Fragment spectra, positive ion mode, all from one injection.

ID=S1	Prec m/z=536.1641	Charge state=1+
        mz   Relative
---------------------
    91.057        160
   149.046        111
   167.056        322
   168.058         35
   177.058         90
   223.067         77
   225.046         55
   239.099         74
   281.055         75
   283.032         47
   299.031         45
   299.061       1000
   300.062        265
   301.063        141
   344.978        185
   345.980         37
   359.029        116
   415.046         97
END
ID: Reads as siloxane background ion. Confidence 0.95. tR 1.3 min.

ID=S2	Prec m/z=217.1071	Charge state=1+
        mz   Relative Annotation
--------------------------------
    83.049        169   C5H7O+
    86.097         92
    89.061         87  C4H9O2+
   101.061        148
   111.044        636  C6H7O2+
   129.055        190  C6H9O3+
   136.955         91
   155.070       1000 C8H11O3+
   156.076        104
   172.953        136
   173.081        928 C8H13O4+
   174.087         81
   176.975        122
   177.956        198
   194.946        103
   195.970        118
   199.100        104
   217.107        899 C10H17O5+ precursor
END
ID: Tentative composition C10H17O5+. The call may need more than this one scan. Confidence 0.84. tR 1.3 min.
Structure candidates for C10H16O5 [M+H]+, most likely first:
Lactone G (AA-DEG), O=C1CCCCC(=O)OCCOCCO1, p=45%
something else, p=55%

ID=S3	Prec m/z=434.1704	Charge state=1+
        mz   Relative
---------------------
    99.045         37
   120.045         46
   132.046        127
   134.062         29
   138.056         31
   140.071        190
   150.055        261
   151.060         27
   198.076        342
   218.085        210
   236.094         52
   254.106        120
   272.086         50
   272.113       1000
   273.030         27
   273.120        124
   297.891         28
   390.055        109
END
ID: Precursor loses C6H12O6 to 254.106. By mass alone: 140.071 C7H10NO2+. No confident formula. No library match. tR 1.3 min.

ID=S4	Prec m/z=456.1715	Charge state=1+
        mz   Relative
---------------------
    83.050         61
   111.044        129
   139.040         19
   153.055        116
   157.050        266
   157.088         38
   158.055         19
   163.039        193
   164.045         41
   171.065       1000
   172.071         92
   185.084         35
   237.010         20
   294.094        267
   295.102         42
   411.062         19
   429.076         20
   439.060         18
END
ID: By mass alone: 153.055 C8H9O3+, 83.050 C5H7O+. No confident formula. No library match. tR 1.3 min.

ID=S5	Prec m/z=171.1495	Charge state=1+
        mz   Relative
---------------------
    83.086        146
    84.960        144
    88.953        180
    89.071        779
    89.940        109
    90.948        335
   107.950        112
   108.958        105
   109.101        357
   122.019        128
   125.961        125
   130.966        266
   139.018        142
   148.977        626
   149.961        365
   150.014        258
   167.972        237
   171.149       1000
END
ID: Tentative composition C9H19N2O+. Much of the strong signal is not assigned to this ion. tR 1.4 min.

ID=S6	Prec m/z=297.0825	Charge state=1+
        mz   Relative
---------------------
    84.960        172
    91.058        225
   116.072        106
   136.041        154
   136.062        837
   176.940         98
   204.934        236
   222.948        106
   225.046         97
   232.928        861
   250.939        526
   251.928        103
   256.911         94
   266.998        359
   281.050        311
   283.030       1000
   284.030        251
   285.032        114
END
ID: Probably not a sample metabolite as such: iron adduct ion, FeC10H25O4S+. Confidence 0.56. tR 1.3 min.

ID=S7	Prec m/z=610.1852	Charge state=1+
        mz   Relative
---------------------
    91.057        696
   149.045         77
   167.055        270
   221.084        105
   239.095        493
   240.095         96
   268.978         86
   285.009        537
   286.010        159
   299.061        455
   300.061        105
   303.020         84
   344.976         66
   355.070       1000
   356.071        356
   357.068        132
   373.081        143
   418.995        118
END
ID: Reads as siloxane background ion. Confidence 0.95. tR 1.3 min.

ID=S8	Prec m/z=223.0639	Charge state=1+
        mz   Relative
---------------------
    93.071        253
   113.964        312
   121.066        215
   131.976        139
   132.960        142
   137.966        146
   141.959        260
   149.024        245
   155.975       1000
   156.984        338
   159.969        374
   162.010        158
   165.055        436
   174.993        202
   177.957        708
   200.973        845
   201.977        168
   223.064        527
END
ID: No confident formula. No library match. tR 1.3 min.

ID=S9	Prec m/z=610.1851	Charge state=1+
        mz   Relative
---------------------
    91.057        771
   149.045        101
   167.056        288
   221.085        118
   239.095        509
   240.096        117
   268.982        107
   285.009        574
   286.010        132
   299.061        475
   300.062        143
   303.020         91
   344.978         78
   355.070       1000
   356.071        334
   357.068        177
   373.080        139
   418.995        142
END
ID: Reads as siloxane background ion. Confidence 0.95. tR 1.4 min.

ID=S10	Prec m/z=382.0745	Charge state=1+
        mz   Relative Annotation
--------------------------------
    90.977         55
   102.848         37
   132.046         51
   157.048         43 C5H10NaO4+
   167.109        177
   169.049         61  C8H9O4+
   180.983         61
   185.042        442 C6H10NaO5+
   185.119        143
   203.055         86 C8H11O6+
   231.051        189 C9H11O7+
   237.032         46
   239.998         56 C5H6NO10+
   326.042         44
   341.761         42
   365.076         53
   366.037         46
   382.075       1000 C14H17NNaO10+ precursor
END
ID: C14H17NNaO10+; most likely C14H17NO10 as [M+Na]+. No structure assigned. Another ion of the same compound would help confirm this. Confidence 0.84. tR 1.3 min.

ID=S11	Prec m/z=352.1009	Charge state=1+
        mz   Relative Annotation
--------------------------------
   185.042         27 C6H10NaO5+
   190.047        147 C8H9NNaO3+
   191.054         18
   334.095          7
   352.101       1000 C14H19NNaO8+ precursor
END
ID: C14H19NNaO8+; most likely C14H19NO8 as [M+Na]+. No structure assigned. Confidence 0.71. tR 1.4 min.
Structure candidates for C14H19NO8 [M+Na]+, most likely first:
Lithospermoside, N#CC=C1C=CC(O)C(O)C1OC1OC(CO)C(O)C(O)C1O, p=10%
something else, p=90%

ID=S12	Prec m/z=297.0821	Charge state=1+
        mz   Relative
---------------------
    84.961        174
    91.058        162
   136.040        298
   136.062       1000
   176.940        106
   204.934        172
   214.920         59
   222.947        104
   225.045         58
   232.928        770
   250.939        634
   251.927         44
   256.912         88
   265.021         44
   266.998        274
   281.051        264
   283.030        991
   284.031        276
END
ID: Probably not a sample metabolite as such: iron adduct ion, FeC10H25O4S+. Confidence 0.56. tR 1.4 min.

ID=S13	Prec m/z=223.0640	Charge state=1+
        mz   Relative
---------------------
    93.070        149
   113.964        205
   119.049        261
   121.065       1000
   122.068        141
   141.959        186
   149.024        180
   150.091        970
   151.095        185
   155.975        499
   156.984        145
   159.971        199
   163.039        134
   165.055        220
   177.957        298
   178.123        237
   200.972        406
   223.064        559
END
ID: By mass alone: 93.070 C7H9+. No confident formula. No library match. tR 1.4 min.

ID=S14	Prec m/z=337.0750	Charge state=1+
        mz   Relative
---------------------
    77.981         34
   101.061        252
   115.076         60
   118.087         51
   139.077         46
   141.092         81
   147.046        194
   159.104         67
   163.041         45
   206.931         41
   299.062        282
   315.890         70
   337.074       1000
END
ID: By mass alone: 141.092 C8H13O2+, 118.087 C5H12NO2+, 115.076 C6H11O2+. No confident formula. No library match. tR 1.3 min.

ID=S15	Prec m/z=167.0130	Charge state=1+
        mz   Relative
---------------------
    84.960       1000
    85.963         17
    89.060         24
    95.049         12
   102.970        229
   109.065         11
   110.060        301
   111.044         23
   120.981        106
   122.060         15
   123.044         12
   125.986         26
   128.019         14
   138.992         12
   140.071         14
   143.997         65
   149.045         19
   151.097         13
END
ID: Reads as inorganic or metal-containing ion. Confidence 0.80. tR 1.3 min.

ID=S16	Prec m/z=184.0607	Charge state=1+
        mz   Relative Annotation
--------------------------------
    84.960        327
    93.021         34
   102.970         73
   108.044         65  C6H6NO+
   113.964         68
   116.972         23
   117.980         43
   120.981         31
   125.986         33
   126.055       1000 C6H8NO2+
   127.059         80
   131.974         33
   143.997         87
   152.034        626 C7H6NO3+
   153.038         55
   162.007         35
   170.045         41 C7H8NO4+
   184.061        476 C8H10NO4+ precursor
END
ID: C8H10NO4+; most likely C8H9NO4 as [M+H]+. No structure assigned. Confidence 0.87. tR 1.2 min.

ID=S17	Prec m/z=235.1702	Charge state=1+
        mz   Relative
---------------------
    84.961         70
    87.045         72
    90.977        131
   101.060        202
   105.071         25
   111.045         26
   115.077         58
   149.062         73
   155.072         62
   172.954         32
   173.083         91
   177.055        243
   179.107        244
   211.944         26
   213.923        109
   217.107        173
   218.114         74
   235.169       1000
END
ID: Tentative composition C15H23O2+. tR 1.3 min.

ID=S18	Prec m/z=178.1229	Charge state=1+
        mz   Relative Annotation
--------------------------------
    81.034         17
    88.022         12
    89.060         11
    91.054        140    C7H7+
    96.044         85  C5H6NO+
   113.964         12
   119.049        442   C8H7O+
   120.053         45
   121.065         11
   124.039         20
   128.951         12
   131.974         20
   149.023         11
   150.055         49
   152.034         55
   160.039         32
   162.007         10
   178.123       1000 C11H16NO+ precursor
END
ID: C11H16NO+; most likely C11H15NO as [M+H]+. No structure assigned. This scan alone may not settle the call. Confidence 0.91. tR 1.3 min.

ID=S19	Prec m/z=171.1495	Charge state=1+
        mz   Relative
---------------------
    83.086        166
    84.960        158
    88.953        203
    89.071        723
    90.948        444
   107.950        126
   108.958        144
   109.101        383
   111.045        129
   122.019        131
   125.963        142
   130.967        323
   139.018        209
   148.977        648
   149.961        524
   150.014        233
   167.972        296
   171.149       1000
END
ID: Tentative composition C9H19N2O+. Much of the strong signal is not assigned to this ion. tR 1.3 min.

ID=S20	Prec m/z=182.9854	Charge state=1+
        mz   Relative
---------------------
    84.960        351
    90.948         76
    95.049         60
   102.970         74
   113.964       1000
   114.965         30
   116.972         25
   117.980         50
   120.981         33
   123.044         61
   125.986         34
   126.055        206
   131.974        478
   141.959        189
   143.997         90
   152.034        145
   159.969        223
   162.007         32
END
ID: Reads as inorganic or metal-containing ion. Confidence 0.80. tR 1.3 min.

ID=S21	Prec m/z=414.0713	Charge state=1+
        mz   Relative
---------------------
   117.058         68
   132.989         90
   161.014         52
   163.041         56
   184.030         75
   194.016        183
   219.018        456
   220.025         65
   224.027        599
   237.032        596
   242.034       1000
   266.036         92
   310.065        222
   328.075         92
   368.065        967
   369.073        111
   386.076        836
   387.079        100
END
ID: Precursor loses CO to 386.076, CH2O2 to 368.065. Ranked ion formulas (unconfirmed): C19H16ClF3NO4+ 0.45. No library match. tR 1.4 min.

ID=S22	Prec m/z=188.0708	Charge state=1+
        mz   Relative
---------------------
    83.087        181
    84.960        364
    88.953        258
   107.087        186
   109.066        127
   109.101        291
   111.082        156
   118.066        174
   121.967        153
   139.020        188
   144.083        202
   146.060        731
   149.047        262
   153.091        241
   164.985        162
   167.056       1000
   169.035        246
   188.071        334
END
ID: Tentative composition C11H10NO2+. Much of the strong signal is not assigned to this ion. tR 1.3 min.

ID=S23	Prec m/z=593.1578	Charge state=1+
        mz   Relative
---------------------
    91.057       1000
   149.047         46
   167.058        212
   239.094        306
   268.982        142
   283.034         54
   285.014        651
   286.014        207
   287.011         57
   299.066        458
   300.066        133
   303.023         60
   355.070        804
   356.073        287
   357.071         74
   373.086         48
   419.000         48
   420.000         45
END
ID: Reads as siloxane background ion. Confidence 0.95. tR 1.3 min.

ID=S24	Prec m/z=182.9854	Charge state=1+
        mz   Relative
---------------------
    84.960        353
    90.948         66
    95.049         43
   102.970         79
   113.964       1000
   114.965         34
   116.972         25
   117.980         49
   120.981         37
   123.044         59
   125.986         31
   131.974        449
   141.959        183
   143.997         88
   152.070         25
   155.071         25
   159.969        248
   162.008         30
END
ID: Reads as inorganic or metal-containing ion. Confidence 0.80. tR 1.4 min.

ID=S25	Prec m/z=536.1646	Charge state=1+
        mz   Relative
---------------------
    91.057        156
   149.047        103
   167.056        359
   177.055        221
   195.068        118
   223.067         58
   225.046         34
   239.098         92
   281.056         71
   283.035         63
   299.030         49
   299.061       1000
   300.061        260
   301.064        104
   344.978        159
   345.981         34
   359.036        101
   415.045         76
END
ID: Reads as siloxane background ion. Confidence 0.95. tR 1.4 min.

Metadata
Source: Zea mays with Bacillus subtilis
Mass spectrometer: Q-Exactive
Preparation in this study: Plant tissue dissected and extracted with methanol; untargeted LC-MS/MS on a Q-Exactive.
Sample metadata: material: corn plant tissue; extract: methanol; treatment: Bacillus subtilis inoculation
Project: Corn-Bacillus Interaction V
